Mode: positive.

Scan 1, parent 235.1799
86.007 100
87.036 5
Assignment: Tentative composition C14H23N2O+. Some main peaks are unassigned, so the spectrum may be mixed. It comes off at 55.4 min. CE 35.

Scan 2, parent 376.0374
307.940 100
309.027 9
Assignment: Composition C15H17Cl3N3O2+; not identified further. A better scan would help confirm this. Some main peaks are unassigned, so the spectrum may be mixed. It comes off at 55.4 min. CE 35.

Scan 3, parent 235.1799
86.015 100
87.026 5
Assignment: Tentative composition C14H23N2O+. Estimated probability 0.67. It comes off at 55.4 min. CE 35.

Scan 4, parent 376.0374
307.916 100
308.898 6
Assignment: Composition C15H17Cl3N3O2+; not identified further. A better scan would help confirm this. Some main peaks are unassigned, so the spectrum may be mixed. It comes off at 55.4 min. CE 35.

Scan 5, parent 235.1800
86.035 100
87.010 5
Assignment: Tentative composition C14H23N2O+. Some main peaks are unassigned, so the spectrum may be mixed. It comes off at 55.5 min. CE 35.

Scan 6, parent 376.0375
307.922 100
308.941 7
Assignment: Composition C15H17Cl3N3O2+; not identified further. A better scan would help confirm this. Some main peaks are unassigned, so the spectrum may be mixed. It comes off at 55.5 min. CE 35.

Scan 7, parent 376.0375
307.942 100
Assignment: Composition C15H17Cl3N3O2+; not identified further. A better scan would help confirm this. Some main peaks are unassigned, so the spectrum may be mixed. It comes off at 55.5 min. CE 35.

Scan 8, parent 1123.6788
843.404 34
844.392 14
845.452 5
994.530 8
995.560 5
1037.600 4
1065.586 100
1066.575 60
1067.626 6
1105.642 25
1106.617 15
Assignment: Tentative composition C60H92N8NaO11+. A better scan would help confirm this. Some main peaks are unassigned, so the spectrum may be mixed. It comes off at 55.5 min. CE 35.

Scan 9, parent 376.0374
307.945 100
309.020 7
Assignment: Composition C15H17Cl3N3O2+; not identified further. A better scan would help confirm this. Some main peaks are unassigned, so the spectrum may be mixed. It comes off at 55.5 min. CE 35.

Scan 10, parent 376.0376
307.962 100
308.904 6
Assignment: Composition C15H17Cl3N3O2+; not identified further. A better scan would help confirm this. Some main peaks are unassigned, so the spectrum may be mixed. It comes off at 55.5 min. CE 35.

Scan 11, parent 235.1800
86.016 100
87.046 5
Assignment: Tentative composition C14H23N2O+. Estimated probability 0.61. It comes off at 55.6 min. CE 35.

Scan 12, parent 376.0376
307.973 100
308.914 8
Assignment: [M+H]+ of C15H16Cl3N3O2; a weak lead is Prochloraz, CCCN(CCOc1c(Cl)cc(Cl)cc1Cl)C(=O)n1ccnc1 or something close to it. Estimated probability 0.66. It comes off at 55.6 min. CE 35.
Structure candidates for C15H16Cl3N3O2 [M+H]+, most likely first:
  Prochloraz, CCCN(CCOc1c(Cl)cc(Cl)cc1Cl)C(=O)n1ccnc1 (0.47)
  none of these (0.53)

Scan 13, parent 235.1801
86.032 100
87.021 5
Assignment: Tentative composition C14H23N2O+. Some main peaks are unassigned, so the spectrum may be mixed. It comes off at 55.6 min. CE 35.

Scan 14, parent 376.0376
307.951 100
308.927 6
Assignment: Likely inorganic or metal-containing ion. A better scan would help confirm this. Estimated probability 0.78. It comes off at 55.6 min. CE 35.

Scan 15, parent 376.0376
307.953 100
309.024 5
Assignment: Likely inorganic or metal-containing ion. A better scan would help confirm this. Estimated probability 0.78. It comes off at 55.6 min. CE 35.

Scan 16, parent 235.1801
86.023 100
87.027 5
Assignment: Tentative composition C14H23N2O+. Some main peaks are unassigned, so the spectrum may be mixed. It comes off at 55.7 min. CE 35.

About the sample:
Source given for the study: Cucurbita maxima
MS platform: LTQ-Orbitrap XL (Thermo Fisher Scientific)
Sample metadata: isolate: KDRI2022_SE67_CM0001; organism: Cucurbita maxima; tissue: fruit; treatment: raw
Title: LC-MS analysis of boiled squash
Repository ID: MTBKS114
